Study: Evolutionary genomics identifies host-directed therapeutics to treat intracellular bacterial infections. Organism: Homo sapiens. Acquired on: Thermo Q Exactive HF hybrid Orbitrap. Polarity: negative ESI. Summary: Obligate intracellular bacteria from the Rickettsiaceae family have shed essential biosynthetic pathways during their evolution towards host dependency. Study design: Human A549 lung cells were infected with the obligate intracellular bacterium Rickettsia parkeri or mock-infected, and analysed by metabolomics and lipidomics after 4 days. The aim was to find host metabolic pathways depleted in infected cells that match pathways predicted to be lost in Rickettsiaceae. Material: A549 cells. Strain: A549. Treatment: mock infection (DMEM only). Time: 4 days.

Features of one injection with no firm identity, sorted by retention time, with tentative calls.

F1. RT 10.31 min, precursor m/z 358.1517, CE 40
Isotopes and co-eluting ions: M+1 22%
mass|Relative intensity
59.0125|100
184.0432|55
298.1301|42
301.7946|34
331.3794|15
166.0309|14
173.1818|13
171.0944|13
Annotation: Reads as metal adduct ion.

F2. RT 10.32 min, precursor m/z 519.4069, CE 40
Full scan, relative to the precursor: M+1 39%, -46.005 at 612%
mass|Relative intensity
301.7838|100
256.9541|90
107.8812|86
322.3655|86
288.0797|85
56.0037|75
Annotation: Ion formula probably C32H55O5-. A better scan would help confirm this. Much of the strong signal is not assigned to this ion.

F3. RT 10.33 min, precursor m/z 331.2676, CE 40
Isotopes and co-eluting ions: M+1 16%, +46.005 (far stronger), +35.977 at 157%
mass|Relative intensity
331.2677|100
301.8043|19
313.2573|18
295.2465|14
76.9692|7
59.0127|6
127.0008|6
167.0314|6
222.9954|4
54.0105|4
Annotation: Losses from the precursor: H2O to 313.2573, 2 H2O to 295.2465.
